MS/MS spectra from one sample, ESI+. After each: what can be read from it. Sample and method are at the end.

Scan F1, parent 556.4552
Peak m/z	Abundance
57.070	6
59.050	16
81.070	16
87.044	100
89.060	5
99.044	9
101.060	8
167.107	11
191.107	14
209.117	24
Ion C32H62NO6+, likely [M+NH4]+ of C32H58O6; structure open. Eluted at 376 s.
Peak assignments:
  209.117 = C12H17O3+
  191.107 = C12H15O2+
  167.107 = C10H15O2+
  101.060 = C5H9O2+
  99.044 = C5H7O2+
  87.044 = C4H7O2+
  81.070 = C6H9+
  59.050 = C3H7O+
  57.070 = C4H9+

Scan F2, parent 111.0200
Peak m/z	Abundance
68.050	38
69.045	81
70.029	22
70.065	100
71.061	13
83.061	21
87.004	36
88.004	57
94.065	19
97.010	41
No annotation. Eluted at 377 s.

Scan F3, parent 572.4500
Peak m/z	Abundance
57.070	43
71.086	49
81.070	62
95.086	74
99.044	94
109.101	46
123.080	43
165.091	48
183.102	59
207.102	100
Best ion formula, uncertain: C32H62NO7+. Eluted at 377 s.
Peak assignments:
  207.102 = C12H15O3+
  183.102 = C10H15O3+
  165.091 = C10H13O2+
  109.101 = C8H13+
  99.044 = C5H7O2+
  95.086 = C7H11+
  81.070 = C6H9+
  71.086 = C5H11+
  57.070 = C4H9+

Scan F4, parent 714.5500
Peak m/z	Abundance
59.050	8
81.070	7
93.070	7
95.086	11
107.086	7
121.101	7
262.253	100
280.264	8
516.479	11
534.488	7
Tentatively the lipid HexCer 34:2;O3 (C40H75NO9, [M+H]+). Eluted at 378 s.
Peak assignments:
  534.488 = C34H64NO3+
  516.479 = C34H62NO2+
  280.264 = C18H34NO+
  262.253 = C18H32N+
  107.086 = C8H11+
  95.086 = C7H11+
  93.070 = C7H9+
  81.070 = C6H9+
  59.050 = C3H7O+

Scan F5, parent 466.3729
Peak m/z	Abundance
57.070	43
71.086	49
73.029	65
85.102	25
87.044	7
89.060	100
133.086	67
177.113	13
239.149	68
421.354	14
Ion C24H52NO7+, likely [M+NH4]+ of C24H48O7; structure open. Likely class: Carboxylic acids and derivatives. This scan alone may not settle the call. Eluted at 378 s.
Peak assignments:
  421.354 = C23H49O6+ loss of CH3NO
  239.149 = C10H23O6+
  87.044 = C4H7O2+
  85.102 = C6H13+
  73.029 = C3H5O2+
  71.086 = C5H11+
  57.070 = C4H9+
Chance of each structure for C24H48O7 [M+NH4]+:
  CCCCCCCCCCCCCC(=O)OCCOCCOCCOCCOCCO 0.05
  CCCCCCCCCCCCCOCCOCCOCCOCCOCCOC=O (in silico) 0.05
  CCCCCCCCCCCCOCCOCCOCCOCCOCCOC(C)=O 0.03
  none of these 0.87

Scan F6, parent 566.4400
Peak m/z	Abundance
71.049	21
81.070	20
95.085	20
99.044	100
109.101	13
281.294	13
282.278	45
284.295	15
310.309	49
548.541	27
Best ion formula, uncertain: C33H60NO6+. This ion alone may not settle the call. Eluted at 379 s.
Peak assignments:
  310.309 = C20H40NO+
  284.295 = C18H38NO+
  282.278 = C18H36NO+
  109.101 = C8H13+
  99.044 = C5H7O2+
  95.085 = C7H11+
  81.070 = C6H9+
  71.049 = C4H7O+

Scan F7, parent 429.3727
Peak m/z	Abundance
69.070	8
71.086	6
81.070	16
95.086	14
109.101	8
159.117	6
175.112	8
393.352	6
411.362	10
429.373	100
Tentatively CCC(CCC(C)C1CCC2C3C(=O)C=C4CC(O)CCC4(C)C3CCC12C)C(C)C or a related isomer (C29H48O2, [M+H]+). Likely class: Steroids and steroid derivatives. Eluted at 379 s.
Peak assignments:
  429.373 = C29H49O2+ (precursor)
  411.362 = C29H47O+ loss of H2O
  393.352 = C29H45+ loss of 2 H2O
  175.112 = C12H15O+
  159.117 = C12H15+
  109.101 = C8H13+
  95.086 = C7H11+
  81.070 = C6H9+
  71.086 = C5H11+
  69.070 = C5H9+
Chance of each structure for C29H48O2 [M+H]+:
  CCC(CCC(C)C1CCC2C3C(=O)C=C4CC(O)CCC4(C)C3CCC12C)C(C)C 0.40
  Stigmastane-3,6-dione, CCC(CCC(C)C1CCC2C3CC(=O)C4CC(=O)CCC4(C)C3CCC12C)C(C)C 0.08
  CCC(CCC(C)C1CCC2C3C(C=O)=C4CC(O)CCC4(C)C3CCC12C)C(C)C 0.04
  CCC(CCC(C)C1CCC2C3C(=O)C(=O)C4CCCCC4(C)C3CCC12C)C(C)C 0.03
  none of these 0.45

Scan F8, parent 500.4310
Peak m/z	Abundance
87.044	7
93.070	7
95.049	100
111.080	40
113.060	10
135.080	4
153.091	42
Tentative formulas, best first: C29H58NO5+ 0.89. Under C29H58NO5+: peaks explained: 153.091 C9H13O2+, 135.080 C9H11O+, 113.060 C6H9O2+, 111.080 C7H11O+, 95.049 C6H7O+, 93.070 C7H9+, 87.044 C4H7O2+. Eluted at 379 s.

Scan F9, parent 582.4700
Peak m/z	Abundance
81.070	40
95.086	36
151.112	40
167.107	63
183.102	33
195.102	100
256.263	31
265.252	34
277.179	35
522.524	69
By mass alone: 95.086 C7H11+, 81.070 C6H9+. Eluted at 380 s.

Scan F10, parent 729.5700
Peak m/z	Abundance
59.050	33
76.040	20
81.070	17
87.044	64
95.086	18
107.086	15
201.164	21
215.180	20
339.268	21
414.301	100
By mass alone: 107.086 C8H11+, 95.086 C7H11+, 87.044 C4H7O2+, 81.070 C6H9+, 76.040 C2H6NO2+, 59.050 C3H7O+. Eluted at 381 s.

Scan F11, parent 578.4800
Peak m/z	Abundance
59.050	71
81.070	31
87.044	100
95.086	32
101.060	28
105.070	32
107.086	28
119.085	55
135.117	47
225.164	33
Best ion formula, uncertain: C35H64NO5+. This ion alone may not settle the call. Eluted at 381 s.
Peak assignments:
  225.164 = C17H21+
  135.117 = C10H15+
  119.085 = C9H11+
  107.086 = C8H11+
  105.070 = C8H9+
  101.060 = C5H9O2+
  95.086 = C7H11+
  87.044 = C4H7O2+
  81.070 = C6H9+
  59.050 = C3H7O+

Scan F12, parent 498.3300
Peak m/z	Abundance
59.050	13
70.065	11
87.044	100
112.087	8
Best ion formula, uncertain: C23H48NO10+. This scan alone may not settle the call. Eluted at 381 s.
Peak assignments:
  87.044 = C4H7O2+
  59.050 = C3H7O+

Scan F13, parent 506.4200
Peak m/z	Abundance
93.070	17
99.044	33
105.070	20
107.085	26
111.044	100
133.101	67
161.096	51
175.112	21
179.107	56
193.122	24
Best ion formula, uncertain: C31H56NO4+. Eluted at 382 s.
Peak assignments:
  193.122 = C12H17O2+
  179.107 = C11H15O2+
  175.112 = C12H15O+
  161.096 = C11H13O+
  111.044 = C6H7O2+
  107.085 = C8H11+
  105.070 = C8H9+
  99.044 = C5H7O2+
  93.070 = C7H9+

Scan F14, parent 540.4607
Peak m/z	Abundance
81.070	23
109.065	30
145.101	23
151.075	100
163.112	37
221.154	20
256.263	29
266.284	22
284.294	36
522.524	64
Best ion formula, uncertain: C32H62NO5+. This ion alone may not settle the call. Eluted at 383 s.
Peak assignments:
  284.294 = C18H38NO+
  266.284 = C18H36N+
  256.263 = C16H34NO+
  221.154 = C14H21O2+
  163.112 = C11H15O+
  151.075 = C9H11O2+
  145.101 = C11H13+
  109.065 = C7H9O+
  81.070 = C6H9+

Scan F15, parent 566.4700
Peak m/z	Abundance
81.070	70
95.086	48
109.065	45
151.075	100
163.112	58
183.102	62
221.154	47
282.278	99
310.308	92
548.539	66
By mass alone: 95.086 C7H11+, 81.070 C6H9+. Eluted at 384 s.

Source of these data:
Sample origin: Homo sapiens
Instrument: Q Exactive
Preparation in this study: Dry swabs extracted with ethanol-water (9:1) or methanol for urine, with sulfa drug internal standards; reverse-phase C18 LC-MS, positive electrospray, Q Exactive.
Sample metadata: material: feces; clinical group: healthy; extract: ethanol-water (9:1); method: C18 positive ESI, Q Exactive
Study: Amerindians UrbanizationGradient
